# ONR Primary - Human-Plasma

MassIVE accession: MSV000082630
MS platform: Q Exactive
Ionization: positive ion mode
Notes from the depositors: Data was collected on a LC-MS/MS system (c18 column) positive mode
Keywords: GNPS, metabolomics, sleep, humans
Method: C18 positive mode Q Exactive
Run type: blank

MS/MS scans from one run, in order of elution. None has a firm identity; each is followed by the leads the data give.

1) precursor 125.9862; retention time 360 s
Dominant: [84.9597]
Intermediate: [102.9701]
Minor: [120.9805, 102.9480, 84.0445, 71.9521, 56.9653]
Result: Likely calcium adduct ion: CaC3H4NO2+. Estimated probability 0.65.

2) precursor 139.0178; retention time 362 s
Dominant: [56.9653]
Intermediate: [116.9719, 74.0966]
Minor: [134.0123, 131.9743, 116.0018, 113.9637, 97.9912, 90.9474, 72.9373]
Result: Reads as inorganic or metal-containing ion. Estimated probability 0.80.

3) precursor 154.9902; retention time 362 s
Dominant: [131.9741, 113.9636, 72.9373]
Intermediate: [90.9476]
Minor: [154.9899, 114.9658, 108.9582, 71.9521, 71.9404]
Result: Reads as inorganic or metal-containing ion. Estimated probability 0.80.

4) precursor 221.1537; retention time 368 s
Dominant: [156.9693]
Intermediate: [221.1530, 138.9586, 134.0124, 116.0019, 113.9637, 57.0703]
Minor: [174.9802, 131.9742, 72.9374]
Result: Ion formula probably C14H21O2+. This scan alone may not settle the call. Some main peaks are unassigned, so the spectrum may be mixed.

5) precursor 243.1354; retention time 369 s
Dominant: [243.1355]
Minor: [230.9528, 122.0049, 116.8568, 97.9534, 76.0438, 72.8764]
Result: Ion formula probably C14H20NaO2+. Another ion of the same compound would help confirm this.

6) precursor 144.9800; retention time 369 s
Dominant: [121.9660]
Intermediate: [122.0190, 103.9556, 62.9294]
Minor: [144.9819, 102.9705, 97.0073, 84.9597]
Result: Reads as inorganic or metal-containing ion. Estimated probability 0.80.

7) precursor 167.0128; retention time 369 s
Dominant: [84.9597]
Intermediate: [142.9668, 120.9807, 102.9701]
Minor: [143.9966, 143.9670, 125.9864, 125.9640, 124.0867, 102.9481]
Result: Reads as inorganic or metal-containing ion. Estimated probability 0.80.

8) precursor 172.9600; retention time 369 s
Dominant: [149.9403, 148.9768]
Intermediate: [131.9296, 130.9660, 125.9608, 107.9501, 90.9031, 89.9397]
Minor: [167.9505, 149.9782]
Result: Reads as inorganic or metal-containing ion. Estimated probability 0.80.

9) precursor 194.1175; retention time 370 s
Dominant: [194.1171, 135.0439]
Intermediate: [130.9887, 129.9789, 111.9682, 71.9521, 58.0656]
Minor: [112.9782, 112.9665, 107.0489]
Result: Likely formula C11H16NO2 ([M]+, ion C11H16NO2+).

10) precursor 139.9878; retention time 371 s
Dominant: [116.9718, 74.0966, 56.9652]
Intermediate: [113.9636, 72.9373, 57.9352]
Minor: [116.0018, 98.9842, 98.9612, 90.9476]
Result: Reads as inorganic or metal-containing ion. Estimated probability 0.80.

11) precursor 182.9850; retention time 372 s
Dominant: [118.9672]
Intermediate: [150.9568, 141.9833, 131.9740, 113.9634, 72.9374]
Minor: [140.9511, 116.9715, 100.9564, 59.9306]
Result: Reads as inorganic or metal-containing ion. Estimated probability 0.80.

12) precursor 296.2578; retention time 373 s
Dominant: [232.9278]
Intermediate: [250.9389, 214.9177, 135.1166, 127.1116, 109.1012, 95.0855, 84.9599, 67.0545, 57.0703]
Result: Composition C18H34NO2+; not identified further. This scan alone may not settle the call. Some main peaks are unassigned, so the spectrum may be mixed.

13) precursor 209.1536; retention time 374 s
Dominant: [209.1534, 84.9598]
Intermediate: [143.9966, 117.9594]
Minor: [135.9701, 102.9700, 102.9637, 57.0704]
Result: Composition C13H21O2+; not identified further. This scan alone may not settle the call.

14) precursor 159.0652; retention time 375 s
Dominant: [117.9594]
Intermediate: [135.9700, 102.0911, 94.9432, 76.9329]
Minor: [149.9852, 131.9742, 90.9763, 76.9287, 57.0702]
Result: Reads as inorganic or metal-containing ion. Estimated probability 0.80.

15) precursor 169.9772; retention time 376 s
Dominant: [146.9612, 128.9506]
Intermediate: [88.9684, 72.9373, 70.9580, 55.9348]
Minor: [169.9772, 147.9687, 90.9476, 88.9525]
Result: Reads as inorganic or metal-containing ion. Estimated probability 0.80.

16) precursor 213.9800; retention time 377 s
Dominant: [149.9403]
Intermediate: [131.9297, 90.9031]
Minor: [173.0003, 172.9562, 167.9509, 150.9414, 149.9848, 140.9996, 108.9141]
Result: Reads as inorganic or metal-containing ion. Estimated probability 0.80.

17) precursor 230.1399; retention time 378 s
Dominant: [230.1399 [C12H16N5+ (precursor)]]
Intermediate: [148.0866 [C8H10N3+ (loss of C4H6N2)], 124.0866 [C6H10N3+ (loss of C6H6N2)]]
Minor: [185.0359, 102.1409, 55.0391]
Result: Ion formula probably C12H16N5+. Estimated probability 0.64.

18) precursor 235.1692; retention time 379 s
Dominant: [235.1696 [C15H23O2+ (precursor)]]
Intermediate: [179.1061 [C11H15O2+ (loss of C4H8)], 57.0704 [C4H9+ (loss of C11H14O2)]]
Minor: [147.8410, 121.1009 [C9H13+ (loss of C6H10O2)], 95.0855 [C7H11+ (loss of C8H12O2)]]
Result: Likely 3,5-Ditert-butyl-4-hydroxybenzaldehyde, CC(C)(C)c1cc(C=O)cc(C(C)(C)C)c1O (C15H22O2, [M+H]+). Estimated probability 0.85.
Possible structures for C15H22O2 [M+H]+ (probability): 3,5-Ditert-butyl-4-hydroxybenzaldehyde, CC(C)(C)c1cc(C=O)cc(C(C)(C)C)c1O 0.85; 3,5-Di-tert-butylsalicylaldehyde, CC(C)(C)c1cc(C=O)c(O)c(C(C)(C)C)c1 0.06; none of these 0.09

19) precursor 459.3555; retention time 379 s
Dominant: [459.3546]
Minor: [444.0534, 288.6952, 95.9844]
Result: Ion formula probably C26H48N2NaO3+. Another ion of the same compound would help confirm this.

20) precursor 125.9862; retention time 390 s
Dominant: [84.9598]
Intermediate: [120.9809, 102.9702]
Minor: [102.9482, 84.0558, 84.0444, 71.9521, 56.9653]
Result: Likely calcium adduct ion: CaC3H4NO2+. Estimated probability 0.65.

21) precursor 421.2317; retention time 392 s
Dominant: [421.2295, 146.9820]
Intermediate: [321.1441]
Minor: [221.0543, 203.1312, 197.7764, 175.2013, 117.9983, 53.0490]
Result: Candidate ion formulas, none certain: C18H39NaO7P+ 0.56. The first would be C18H39O7P as [M+Na]+. Assuming C18H39NaO7P+: fragments: 321.1441 C12H27NaO6P+, 221.0543 C6H15NaO5P+, 146.9820 C2H5NaO4P+.

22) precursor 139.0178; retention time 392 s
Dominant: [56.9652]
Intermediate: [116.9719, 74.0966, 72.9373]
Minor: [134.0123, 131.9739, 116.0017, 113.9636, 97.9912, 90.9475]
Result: Reads as inorganic or metal-containing ion. Estimated probability 0.80.

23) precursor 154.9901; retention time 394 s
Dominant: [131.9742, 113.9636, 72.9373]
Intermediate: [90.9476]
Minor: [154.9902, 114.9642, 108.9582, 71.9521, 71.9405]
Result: Reads as inorganic or metal-containing ion. Estimated probability 0.80.

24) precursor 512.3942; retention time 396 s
Dominant: [312.2886 [C19H38NO2+], 255.2315 [C16H31O2+]]
Intermediate: [512.3925 [C29H54NO6+ (precursor)], 123.1167 [C9H15+], 102.0913 [C5H12NO+]]
Minor: [373.9116, 364.0905, 313.2902, 256.2332, 62.0608 [C2H8NO+]]
Result: Likely formula C29H53NO6 ([M+H]+, ion C29H54NO6+). Estimated probability 0.76.
Possible structures for C29H53NO6 [M+H]+ (probability): CCCCCCCCCCCCCC(=O)OCCN1C(C)(C)CC(OC(=O)CCC(=O)O)CC1(C)C (in silico) 0.17; none of these 0.83

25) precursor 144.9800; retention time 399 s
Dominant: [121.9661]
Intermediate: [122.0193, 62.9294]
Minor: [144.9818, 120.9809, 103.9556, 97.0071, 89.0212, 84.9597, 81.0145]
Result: Reads as inorganic or metal-containing ion. Estimated probability 0.80.

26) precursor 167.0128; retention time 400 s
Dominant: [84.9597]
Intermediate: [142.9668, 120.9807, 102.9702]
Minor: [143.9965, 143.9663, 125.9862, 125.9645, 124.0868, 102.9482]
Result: Reads as inorganic or metal-containing ion. Estimated probability 0.80.

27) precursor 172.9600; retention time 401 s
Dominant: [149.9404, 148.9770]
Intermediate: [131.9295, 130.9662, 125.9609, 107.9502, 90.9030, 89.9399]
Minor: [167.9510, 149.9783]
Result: Reads as inorganic or metal-containing ion. Estimated probability 0.80.

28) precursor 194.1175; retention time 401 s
Dominant: [194.1173 [C11H16NO2+ (precursor)], 135.0439 [C8H7O2+ (loss of C3H9N)]]
Intermediate: [130.9888, 129.9788, 111.9682, 71.9521, 58.0655 [C3H8N+ (loss of C8H8O2)]]
Minor: [148.9769, 112.9783, 112.9664]
Result: Likely formula C11H16NO2 ([M]+, ion C11H16NO2+). Estimated probability 0.81.
Possible structures for C11H16NO2 [M]+ (probability): (4-carboxyphenyl)methyl-trimethylazanium, C[N+](C)(C)Cc1ccc(C(=O)O)cc1 0.48; (3-carboxyphenyl)methyl-trimethylazanium, C[N+](C)(C)Cc1cccc(C(=O)O)c1 0.03; none of these 0.49

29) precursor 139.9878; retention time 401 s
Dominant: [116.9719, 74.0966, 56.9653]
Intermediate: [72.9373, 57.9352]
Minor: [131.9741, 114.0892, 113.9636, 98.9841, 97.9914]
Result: Reads as inorganic or metal-containing ion. Estimated probability 0.80.

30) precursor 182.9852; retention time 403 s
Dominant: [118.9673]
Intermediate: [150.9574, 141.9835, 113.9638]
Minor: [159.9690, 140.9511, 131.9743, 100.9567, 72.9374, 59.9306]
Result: Reads as inorganic or metal-containing ion. Estimated probability 0.80.
